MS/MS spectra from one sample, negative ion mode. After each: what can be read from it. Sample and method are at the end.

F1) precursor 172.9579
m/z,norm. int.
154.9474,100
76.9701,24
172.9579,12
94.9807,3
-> Reads as inorganic or metal-containing ion. It comes off at 408 s. Collision energy 77.

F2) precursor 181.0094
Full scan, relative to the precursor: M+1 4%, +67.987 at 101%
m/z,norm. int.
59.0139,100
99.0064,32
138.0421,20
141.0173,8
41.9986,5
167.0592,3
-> Probably not a sample metabolite as such: salt cluster ion, C4H7O5Na2-. It comes off at 405 s. Collision energy 77.

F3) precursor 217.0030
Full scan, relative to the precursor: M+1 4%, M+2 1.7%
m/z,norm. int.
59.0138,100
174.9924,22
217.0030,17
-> Ranked ion formulas (unconfirmed): C4H11O6P2- (score 0.28, explains 58%). Mass differences fit C2H2O to 174.9924. By mass alone: 59.0138 C2H3O2-. It comes off at 404 s. Collision energy 77.

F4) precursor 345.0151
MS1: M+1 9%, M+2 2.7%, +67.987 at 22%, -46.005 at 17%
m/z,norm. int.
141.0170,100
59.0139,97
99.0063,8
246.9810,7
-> Probably not a sample metabolite as such: salt cluster ion, C8H13O9Na4-. It comes off at 405 s. Collision energy 77.

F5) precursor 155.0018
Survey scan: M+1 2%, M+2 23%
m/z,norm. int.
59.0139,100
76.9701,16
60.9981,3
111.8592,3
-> Ranked ion formulas (unconfirmed): C3H7O5S- (score 0.76, explains 73%). If right, neutral C3H8O5S, [M-H]-. Assuming C3H7O5S-: fragment formulas: 76.9701 CHO2S-, 59.0139 C2H3O2-. It comes off at 412 s. Collision energy 77.

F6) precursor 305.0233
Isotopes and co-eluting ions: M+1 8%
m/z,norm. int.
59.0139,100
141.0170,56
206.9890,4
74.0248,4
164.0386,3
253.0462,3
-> Probably not a sample metabolite as such: salt cluster ion, C8H12O8Na3-. This scan alone may not settle the call. It comes off at 404 s. Collision energy 77.

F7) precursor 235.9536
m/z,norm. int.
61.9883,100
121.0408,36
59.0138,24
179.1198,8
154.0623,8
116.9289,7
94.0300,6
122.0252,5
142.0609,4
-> Unassigned. It comes off at 406 s. Collision energy 77.

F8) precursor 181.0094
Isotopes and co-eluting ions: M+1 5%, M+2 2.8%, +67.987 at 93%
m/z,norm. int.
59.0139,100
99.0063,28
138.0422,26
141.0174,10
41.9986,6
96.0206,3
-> Probably not a sample metabolite as such: salt cluster ion, C4H7O5Na2-. It comes off at 400 s. Collision energy 77.

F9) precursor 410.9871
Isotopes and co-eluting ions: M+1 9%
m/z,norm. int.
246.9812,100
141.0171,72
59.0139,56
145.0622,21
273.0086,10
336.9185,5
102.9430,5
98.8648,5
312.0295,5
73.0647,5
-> By mass alone: 145.0622 C5H9N2O3-, 59.0139 C2H3O2-. It comes off at 407 s. Collision energy 77.

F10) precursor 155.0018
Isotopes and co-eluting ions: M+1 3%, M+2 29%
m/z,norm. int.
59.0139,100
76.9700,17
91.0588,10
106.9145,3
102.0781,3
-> Ranked ion formulas (unconfirmed): C3H7O5S- (score 0.71, explains 62%). If right, neutral C3H8O5S, [M-H]-. Assuming C3H7O5S-: assigned ions: 76.9700 CHO2S-, 59.0139 C2H3O2-. It comes off at 407 s. Collision energy 77.

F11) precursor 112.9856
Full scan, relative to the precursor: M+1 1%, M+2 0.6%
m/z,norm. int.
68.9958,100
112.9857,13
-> Likely Trifluoroacetic acid, O=C(O)C(F)(F)F (C2HF3O2, [M-H]-). Class: Carboxylic acids and derivatives. It comes off at 407 s. Collision energy 77.
Peaks: 112.9857 C2F3O2- precursor; 68.9958 CF3- (loss of CO2)
Ranked candidates for C2HF3O2 [M-H]-: 82% Trifluoroacetic acid, O=C(O)C(F)(F)F; 18% none of these

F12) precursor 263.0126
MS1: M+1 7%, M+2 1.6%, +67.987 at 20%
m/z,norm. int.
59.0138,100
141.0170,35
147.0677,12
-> Probably not a sample metabolite as such: salt cluster ion, C6H10O7Na3-. It comes off at 405 s. Collision energy 77.

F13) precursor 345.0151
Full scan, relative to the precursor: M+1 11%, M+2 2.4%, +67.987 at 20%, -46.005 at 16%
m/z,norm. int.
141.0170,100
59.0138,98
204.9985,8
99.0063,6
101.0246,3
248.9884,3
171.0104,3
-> Probably not a sample metabolite as such: salt cluster ion, C8H13O9Na4-. It comes off at 400 s. Collision energy 77.

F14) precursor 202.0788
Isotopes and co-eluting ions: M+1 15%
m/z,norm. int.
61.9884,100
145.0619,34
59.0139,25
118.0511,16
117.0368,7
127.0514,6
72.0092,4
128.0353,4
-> By mass alone: 127.0514 C5H7N2O2-. It comes off at 407 s. Collision energy 77.

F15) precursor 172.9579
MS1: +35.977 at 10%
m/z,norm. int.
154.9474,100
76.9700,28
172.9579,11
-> Ranked ion formulas (unconfirmed): C5H2ClN2OS- (score 0.30, explains 48%). Mass differences fit H2O to 154.9474. It comes off at 403 s. Collision energy 77.

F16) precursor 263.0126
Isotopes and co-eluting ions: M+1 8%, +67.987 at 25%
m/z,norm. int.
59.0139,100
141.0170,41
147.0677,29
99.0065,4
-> Probably not a sample metabolite as such: salt cluster ion, C6H10O7Na3-. It comes off at 400 s. Collision energy 77.

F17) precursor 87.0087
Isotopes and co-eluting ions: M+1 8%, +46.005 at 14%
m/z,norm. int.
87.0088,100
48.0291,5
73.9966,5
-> The ion is C3H3O3-. This scan alone may not settle the call. It comes off at 411 s. Collision energy 77.

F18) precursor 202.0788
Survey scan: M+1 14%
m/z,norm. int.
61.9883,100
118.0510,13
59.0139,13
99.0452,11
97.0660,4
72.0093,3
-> No annotation. It comes off at 403 s. Collision energy 77.

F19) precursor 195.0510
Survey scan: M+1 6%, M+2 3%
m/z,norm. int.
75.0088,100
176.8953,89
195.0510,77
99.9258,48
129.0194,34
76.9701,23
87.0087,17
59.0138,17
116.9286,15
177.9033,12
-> Likely Gluconic acid, O=C(O)C(O)C(O)C(O)C(O)CO or a close isomer (C6H12O7, [M-H]-). It comes off at 405 s. Collision energy 77.

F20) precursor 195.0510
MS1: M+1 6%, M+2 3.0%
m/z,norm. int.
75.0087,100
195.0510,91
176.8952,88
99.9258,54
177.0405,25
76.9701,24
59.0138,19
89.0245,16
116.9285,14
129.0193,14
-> Likely Gluconic acid, O=C(O)C(O)C(O)C(O)C(O)CO or a close isomer (C6H12O7, [M-H]-). It comes off at 400 s. Collision energy 77.

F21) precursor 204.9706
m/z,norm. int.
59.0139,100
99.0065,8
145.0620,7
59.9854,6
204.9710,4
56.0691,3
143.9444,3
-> Unknown. It comes off at 407 s. Collision energy 77.

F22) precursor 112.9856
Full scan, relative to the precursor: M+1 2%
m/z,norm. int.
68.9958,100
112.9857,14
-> Likely Trifluoroacetic acid, O=C(O)C(F)(F)F (C2HF3O2, [M-H]-). Class: Carboxylic acids and derivatives. It comes off at 402 s. Collision energy 77.
Peaks: 112.9857 C2F3O2- precursor; 68.9958 CF3- (loss of CO2)
Ranked candidates for C2HF3O2 [M-H]-: 82% Trifluoroacetic acid, O=C(O)C(F)(F)F; 18% none of these

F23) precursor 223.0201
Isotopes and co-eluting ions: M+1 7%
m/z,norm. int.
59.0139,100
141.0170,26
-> Probably not a sample metabolite as such: salt cluster ion, C6H9O6Na2-. It comes off at 410 s. Collision energy 77.

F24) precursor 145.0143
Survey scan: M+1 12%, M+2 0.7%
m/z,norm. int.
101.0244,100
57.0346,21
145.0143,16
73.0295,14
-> Likely Alpha-ketoglutaric acid, O=C(O)CCC(=O)C(=O)O (C5H6O5, [M-H]-). It comes off at 400 s. Collision energy 77.
Peaks: 145.0143 C5H5O5- precursor; 101.0244 C4H5O3- (loss of CO2); 73.0295 C3H5O2- (loss of C2O3); 57.0346 C3H5O- (loss of C2O4)
Ranked candidates for C5H6O5 [M-H]-: 73% Alpha-ketoglutaric acid, O=C(O)CCC(=O)C(=O)O; 27% none of these

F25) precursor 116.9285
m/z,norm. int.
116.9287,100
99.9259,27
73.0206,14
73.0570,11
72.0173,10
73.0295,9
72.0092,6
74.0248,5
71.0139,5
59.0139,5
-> No annotation. The spectrum may be mixed. It comes off at 410 s. Collision energy 77.

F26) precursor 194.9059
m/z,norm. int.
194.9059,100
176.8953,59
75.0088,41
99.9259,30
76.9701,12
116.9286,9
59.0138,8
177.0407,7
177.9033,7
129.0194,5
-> Reads as inorganic or metal-containing ion. It comes off at 402 s. Collision energy 77.

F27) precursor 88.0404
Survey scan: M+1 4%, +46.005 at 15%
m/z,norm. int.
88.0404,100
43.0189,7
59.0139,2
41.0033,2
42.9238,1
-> [M-H]- of C3H7NO2; best candidate, uncertain: Lactamide, CC(O)C(N)=O. It comes off at 412 s. Collision energy 77.
Peaks: 88.0404 C3H6NO2- precursor; 59.0139 C2H3O2- (loss of CH3N); 43.0189 C2H3O- (loss of CH3NO); 41.0033 C2HO- (loss of CH5NO)
Ranked candidates for C3H7NO2 [M-H]-: 66% Lactamide, CC(O)C(N)=O; 4% Alanine, CC(N)C(=O)O; 30% none of these

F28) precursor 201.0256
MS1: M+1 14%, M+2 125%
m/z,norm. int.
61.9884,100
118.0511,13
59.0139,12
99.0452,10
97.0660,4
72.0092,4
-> Not annotated. It comes off at 403 s. Collision energy 77.

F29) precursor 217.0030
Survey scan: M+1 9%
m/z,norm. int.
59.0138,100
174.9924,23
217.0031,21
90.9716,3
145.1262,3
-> Ranked ion formulas (unconfirmed): C4H11O6P2- (score 0.12, explains 52%). Mass differences fit C2H2O to 174.9924. By mass alone: 59.0138 C2H3O2-. It comes off at 409 s. Collision energy 77.

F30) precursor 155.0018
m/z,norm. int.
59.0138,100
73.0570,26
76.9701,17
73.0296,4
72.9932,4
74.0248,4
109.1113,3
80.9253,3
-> Ranked ion formulas (unconfirmed): C3H7O5S- (score 0.60, explains 54%). If right, neutral C3H8O5S, [M-H]-. Assuming C3H7O5S-: fragment formulas: 76.9701 CHO2S-, 73.0296 C3H5O2-, 72.9932 C2HO3-, 59.0138 C2H3O2-. It comes off at 402 s. Collision energy 77.

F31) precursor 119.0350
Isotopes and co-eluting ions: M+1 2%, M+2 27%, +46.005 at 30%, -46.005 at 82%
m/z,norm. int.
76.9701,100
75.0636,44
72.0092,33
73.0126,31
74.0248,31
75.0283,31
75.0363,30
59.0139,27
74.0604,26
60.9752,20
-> The ion is C4H7O4-. Much of the strong signal is not assigned to this ion. It comes off at 403 s. Collision energy 77.

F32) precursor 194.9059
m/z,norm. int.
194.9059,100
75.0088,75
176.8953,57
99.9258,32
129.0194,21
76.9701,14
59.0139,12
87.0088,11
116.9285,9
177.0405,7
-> Reads as inorganic or metal-containing ion. This scan alone may not settle the call. The spectrum may be mixed. It comes off at 407 s. Collision energy 77.

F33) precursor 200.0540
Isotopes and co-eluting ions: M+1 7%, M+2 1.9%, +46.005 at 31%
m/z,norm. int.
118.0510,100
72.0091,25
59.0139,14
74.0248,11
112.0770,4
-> By mass alone: 118.0510 C4H8NO3-, 74.0248 C2H4NO2-, 72.0091 C2H2NO2-, 59.0139 C2H3O2-. It comes off at 404 s. Collision energy 77.

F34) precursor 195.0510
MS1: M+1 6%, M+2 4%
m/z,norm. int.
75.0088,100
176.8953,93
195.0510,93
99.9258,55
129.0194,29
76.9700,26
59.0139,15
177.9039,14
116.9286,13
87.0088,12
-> Likely Gluconic acid, O=C(O)C(O)C(O)C(O)C(O)CO or a close isomer (C6H12O7, [M-H]-). It comes off at 410 s. Collision energy 77.

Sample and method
Source: Mus musculus
Mass spectrometer: Thermo orbitrap exploris 240
Preparation in this study: Cells extracted with cold methanol containing D8-Phe, chloroform/water partition, 10-kDa filtration of aqueous phase; HILIC (BEH Amide) Vanquish coupled to Orbitrap Exploris 240, negative mode.
Sample: time: 24 h; treatment: 13C-labelled BCAA (Leu, Ile, Val) tracer; genotype: control (empty vector); material: differentiated brown adipocytes; Cell
Study: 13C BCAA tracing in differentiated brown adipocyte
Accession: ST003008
